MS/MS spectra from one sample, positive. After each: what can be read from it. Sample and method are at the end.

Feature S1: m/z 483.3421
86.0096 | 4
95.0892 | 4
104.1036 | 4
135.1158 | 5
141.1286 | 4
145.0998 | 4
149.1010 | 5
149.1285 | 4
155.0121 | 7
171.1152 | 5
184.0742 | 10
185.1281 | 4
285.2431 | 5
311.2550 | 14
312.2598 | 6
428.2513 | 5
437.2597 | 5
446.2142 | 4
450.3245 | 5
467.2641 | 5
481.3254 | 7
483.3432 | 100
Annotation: Candidate ion formulas, none certain: C26H47N2O6+, score 0.10. Small ions: 145.0998 C11H13+, 135.1158 C10H15+. Eluted at 199 s.

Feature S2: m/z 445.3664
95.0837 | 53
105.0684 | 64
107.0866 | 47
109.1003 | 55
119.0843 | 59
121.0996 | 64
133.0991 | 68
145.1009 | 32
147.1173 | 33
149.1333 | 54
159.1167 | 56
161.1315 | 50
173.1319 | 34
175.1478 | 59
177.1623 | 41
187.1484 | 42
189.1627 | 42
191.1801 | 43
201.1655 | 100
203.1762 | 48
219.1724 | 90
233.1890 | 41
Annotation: The ion is C29H49O3+. Eluted at 203 s.
Peak assignments: 105.0684: C8H9+; 109.1003: C8H13+; 119.0843: C9H11+; 121.0996: C9H13+; 145.1009: C11H13+; 159.1167: C12H15+; 161.1315: C12H17+; 173.1319: C13H17+; 175.1478: C13H19+; 177.1623: C13H21+; 187.1484: C14H19+; 189.1627: C14H21+; 219.1724: C15H23O+; 233.1890: C16H25O+

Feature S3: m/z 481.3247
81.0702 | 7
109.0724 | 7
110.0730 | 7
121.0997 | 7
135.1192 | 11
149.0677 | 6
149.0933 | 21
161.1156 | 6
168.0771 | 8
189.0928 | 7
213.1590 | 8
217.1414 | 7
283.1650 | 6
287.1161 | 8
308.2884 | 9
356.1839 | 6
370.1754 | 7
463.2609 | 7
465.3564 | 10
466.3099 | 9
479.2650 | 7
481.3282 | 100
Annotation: Ion formula probably C29H46NaO4+. This ion alone may not settle the call. Eluted at 209 s.

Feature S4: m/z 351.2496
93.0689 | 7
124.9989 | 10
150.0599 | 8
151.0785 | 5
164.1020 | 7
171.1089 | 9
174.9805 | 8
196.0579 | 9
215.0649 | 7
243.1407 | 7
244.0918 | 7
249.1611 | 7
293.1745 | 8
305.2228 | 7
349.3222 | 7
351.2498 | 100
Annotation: The ion is C19H36NaO4+. This ion alone may not settle the call. Eluted at 219 s.

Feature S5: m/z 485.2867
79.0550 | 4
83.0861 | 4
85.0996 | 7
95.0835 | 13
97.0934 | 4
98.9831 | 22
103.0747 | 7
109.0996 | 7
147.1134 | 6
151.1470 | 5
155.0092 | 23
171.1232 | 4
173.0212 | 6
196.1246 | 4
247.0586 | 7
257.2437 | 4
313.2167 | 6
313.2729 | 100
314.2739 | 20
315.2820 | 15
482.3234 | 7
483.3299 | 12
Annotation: Likely the lipid LPG 16:0 (C22H45O9P, [M+H]+). Eluted at 224 s.
Peak assignments: 83.0861: C6H11+; 98.9831: H4O4P+; 103.0747: C5H11O2+; 151.1470: C11H19+; 155.0092: C3H8O5P+; 173.0212: C3H10O6P+; 313.2729: C19H37O3+

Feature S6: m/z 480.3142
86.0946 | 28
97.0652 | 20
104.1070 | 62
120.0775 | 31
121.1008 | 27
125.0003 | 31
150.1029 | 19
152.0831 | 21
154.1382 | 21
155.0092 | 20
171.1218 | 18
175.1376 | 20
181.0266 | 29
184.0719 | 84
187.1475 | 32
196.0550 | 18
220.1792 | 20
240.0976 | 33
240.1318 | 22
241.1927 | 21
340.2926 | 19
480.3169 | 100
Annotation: Small ions: 121.1008 C9H13+, 104.1070 C5H14NO+, 97.0652 C6H9O+. Eluted at 229 s.

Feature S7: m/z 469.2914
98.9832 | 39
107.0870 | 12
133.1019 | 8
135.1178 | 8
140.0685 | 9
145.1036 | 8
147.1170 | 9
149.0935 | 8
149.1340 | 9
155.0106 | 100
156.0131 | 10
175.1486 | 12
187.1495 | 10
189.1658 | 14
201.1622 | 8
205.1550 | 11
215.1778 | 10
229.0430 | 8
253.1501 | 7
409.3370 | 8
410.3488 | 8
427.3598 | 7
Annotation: Ion formula probably C27H42NaO5+. Eluted at 237 s.
Peak assignments: 147.1170: C11H15+; 149.0935: C8H14NaO+; 201.1622: C15H21+; 205.1550: C12H22NaO+; 215.1778: C16H23+

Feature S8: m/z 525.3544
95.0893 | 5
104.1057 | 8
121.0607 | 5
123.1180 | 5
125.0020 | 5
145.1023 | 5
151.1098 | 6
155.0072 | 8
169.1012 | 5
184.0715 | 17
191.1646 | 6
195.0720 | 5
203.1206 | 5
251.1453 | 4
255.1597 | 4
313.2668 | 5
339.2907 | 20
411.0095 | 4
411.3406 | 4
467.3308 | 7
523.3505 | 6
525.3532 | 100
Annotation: Small ions: 169.1012 C13H13+, 104.1057 C5H14NO+. Eluted at 239 s.

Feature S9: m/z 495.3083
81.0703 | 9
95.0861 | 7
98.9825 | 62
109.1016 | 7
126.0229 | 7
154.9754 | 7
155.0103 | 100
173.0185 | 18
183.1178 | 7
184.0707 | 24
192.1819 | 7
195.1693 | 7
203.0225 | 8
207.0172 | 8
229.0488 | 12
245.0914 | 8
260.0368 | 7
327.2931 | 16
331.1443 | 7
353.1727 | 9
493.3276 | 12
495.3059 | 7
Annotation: Tentatively the lipid LPG O-18:2 (C24H47O8P, [M+H]+). Eluted at 247 s.

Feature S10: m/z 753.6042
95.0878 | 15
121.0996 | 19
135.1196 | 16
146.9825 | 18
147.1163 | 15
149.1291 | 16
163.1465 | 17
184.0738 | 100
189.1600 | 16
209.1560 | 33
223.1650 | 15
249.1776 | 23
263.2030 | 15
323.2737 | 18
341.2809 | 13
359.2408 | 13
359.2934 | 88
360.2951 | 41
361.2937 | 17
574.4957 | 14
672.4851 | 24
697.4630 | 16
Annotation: Small ions: 147.1163 C11H15+. Eluted at 253 s.

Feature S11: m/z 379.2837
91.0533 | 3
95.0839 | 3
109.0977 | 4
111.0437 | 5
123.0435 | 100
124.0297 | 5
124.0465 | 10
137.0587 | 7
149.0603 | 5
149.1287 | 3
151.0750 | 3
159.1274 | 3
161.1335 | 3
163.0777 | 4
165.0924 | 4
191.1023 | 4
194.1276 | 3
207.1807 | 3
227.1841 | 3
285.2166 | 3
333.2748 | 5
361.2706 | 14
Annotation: The ion is C23H39O4+. This scan alone may not settle the call. Eluted at 262 s.
Peak assignments: 111.0437: C6H7O2+; 123.0435: C7H7O2+; 137.0587: C8H9O2+; 361.2706: C23H37O3+

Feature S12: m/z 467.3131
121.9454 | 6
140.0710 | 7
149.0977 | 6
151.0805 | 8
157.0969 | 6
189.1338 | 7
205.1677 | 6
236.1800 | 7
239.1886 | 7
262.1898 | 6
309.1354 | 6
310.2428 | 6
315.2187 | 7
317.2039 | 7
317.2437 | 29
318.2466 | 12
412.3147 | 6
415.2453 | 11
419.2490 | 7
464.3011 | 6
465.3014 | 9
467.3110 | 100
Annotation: Ion formula probably C28H44NaO4+. This ion alone may not settle the call. Eluted at 263 s.

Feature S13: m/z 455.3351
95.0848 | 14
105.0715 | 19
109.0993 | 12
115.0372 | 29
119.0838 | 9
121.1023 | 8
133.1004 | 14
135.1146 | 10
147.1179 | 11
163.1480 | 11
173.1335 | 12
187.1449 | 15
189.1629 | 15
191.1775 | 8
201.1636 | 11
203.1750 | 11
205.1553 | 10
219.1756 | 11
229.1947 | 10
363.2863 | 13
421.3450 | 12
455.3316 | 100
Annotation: The ion is C24H48NaO6+. This scan alone may not settle the call. Eluted at 266 s.

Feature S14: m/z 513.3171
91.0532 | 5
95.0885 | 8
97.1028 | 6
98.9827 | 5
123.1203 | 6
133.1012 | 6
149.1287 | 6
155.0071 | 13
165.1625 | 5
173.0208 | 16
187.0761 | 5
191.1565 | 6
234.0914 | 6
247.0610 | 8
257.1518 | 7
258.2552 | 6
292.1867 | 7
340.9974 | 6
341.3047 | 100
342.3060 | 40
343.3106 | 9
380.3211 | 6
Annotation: Tentatively the lipid LPG 18:0 (C24H49O9P, [M+H]+). Eluted at 271 s.
Peak assignments: 91.0532: C7H7+; 133.1012: C10H13+; 165.1625: C12H21+; 173.0208: C3H10O6P+; 257.1518: C17H21O2+; 341.3047: C21H41O3+

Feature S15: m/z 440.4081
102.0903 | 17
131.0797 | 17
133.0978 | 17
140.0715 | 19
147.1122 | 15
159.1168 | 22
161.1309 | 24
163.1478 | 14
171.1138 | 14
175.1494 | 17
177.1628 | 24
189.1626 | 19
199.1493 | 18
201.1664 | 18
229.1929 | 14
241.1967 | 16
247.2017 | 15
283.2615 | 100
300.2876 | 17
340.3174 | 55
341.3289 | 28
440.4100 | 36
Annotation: Ion C27H54NO3+, likely [M+H]+ of C27H53NO3; structure open. This scan alone may not settle the call. Eluted at 274 s.
Peak assignments: 102.0903: C5H12NO+; 159.1168: C12H15+; 161.1309: C12H17+; 163.1478: C12H19+; 177.1628: C13H21+; 189.1626: C14H21+; 229.1929: C17H25+; 283.2615: C18H35O2+; 300.2876: C18H38NO2+; 340.3174: C21H42NO2+; 440.4100: C27H54NO3+ precursor
Chance of each structure for C27H53NO3 [M+H]+: CCCCCCCCCCCCCCCC(=O)OCCN1C(C)(C)CC(O)CC1(C)C (in silico): 15%; something else: 85%

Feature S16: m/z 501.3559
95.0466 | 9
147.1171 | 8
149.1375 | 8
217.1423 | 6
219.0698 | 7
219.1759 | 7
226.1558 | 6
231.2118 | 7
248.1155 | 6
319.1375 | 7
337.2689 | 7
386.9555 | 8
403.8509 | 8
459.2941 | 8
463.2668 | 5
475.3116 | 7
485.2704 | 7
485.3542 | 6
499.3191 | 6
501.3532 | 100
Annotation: Ion formula probably C29H50NaO5+. This ion alone may not settle the call. Eluted at 275 s.

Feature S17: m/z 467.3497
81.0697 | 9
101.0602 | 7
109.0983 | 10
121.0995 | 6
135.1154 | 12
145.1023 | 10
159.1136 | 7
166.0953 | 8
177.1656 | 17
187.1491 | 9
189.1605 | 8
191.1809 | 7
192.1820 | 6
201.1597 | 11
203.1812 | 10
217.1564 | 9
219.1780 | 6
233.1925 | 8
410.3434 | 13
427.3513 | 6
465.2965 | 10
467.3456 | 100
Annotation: Ion formula probably C29H48NaO3+. This ion alone may not settle the call. Eluted at 277 s.

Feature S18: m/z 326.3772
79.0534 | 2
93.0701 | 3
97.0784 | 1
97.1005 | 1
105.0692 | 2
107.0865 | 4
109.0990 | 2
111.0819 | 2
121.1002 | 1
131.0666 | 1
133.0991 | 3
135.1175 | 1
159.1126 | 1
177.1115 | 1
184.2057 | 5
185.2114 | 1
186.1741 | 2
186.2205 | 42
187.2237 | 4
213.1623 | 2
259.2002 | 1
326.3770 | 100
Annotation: Tentatively Didecyl-dimethylammonium, CCCCCCCCCC[N+](C)(C)CCCCCCCCCC or a related isomer (C22H48N, [M]+). Likely class: Organonitrogen compounds. Eluted at 279 s.
Peak assignments: 184.2057: C12H26N+; 186.2205: C12H28N+; 326.3770: C22H48N+ precursor
Chance of each structure for C22H48N [M]+: Didecyl-dimethylammonium, CCCCCCCCCC[N+](C)(C)CCCCCCCCCC: 56%; something else: 44%

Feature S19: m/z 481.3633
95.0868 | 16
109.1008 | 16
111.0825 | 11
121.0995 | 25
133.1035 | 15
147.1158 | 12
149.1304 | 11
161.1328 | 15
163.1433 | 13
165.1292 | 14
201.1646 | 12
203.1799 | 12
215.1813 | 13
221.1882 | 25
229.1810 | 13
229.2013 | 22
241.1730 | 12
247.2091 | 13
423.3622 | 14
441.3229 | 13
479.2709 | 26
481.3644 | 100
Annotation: The ion is C30H50NaO3+. This scan alone may not settle the call. Eluted at 281 s.

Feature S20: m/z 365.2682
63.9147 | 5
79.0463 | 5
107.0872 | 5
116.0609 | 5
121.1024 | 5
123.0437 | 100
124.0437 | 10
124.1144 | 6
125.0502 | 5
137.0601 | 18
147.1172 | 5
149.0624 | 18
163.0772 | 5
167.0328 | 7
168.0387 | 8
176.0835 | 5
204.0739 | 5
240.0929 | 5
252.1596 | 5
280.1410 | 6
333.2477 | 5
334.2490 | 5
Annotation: Ion C22H37O4+, likely [M+H]+ of C22H36O4; structure open. Eluted at 284 s.
Peak assignments: 123.0437: C7H7O2+; 147.1172: C11H15+; 167.0328: C8H7O4+

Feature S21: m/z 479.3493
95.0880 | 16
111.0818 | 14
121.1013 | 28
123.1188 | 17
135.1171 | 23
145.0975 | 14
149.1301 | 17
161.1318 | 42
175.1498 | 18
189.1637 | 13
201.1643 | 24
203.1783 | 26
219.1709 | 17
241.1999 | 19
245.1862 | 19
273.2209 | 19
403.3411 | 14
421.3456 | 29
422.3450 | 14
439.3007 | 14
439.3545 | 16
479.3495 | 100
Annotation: Ion formula probably C30H48NaO3+. Eluted at 291 s.
Peak assignments: 121.1013: C9H13+; 135.1171: C10H15+; 161.1318: C12H17+; 189.1637: C14H21+; 203.1783: C15H23+; 219.1709: C13H24NaO+; 245.1862: C15H26NaO+; 273.2209: C19H29O+; 421.3456: C30H45O+; 479.3495: C30H48NaO3+ precursor

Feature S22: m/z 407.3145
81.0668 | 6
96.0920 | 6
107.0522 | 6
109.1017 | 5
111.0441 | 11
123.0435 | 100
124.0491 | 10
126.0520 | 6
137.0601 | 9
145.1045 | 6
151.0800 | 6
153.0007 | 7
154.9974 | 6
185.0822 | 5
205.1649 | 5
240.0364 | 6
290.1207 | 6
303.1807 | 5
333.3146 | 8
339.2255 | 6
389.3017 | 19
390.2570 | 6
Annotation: Ion C25H43O4+, likely [M+H]+ of C25H42O4; structure open. Eluted at 306 s.
Peak assignments: 109.1017: C8H13+; 111.0441: C6H7O2+; 123.0435: C7H7O2+; 137.0601: C8H9O2+; 333.3146: C23H41O+; 389.3017: C25H41O3+

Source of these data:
Organism: Mus musculus
Instrument: impact
Sample: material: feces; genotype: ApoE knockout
Data set: ApoE-Knockout Mice Hypoxia Antibiotics
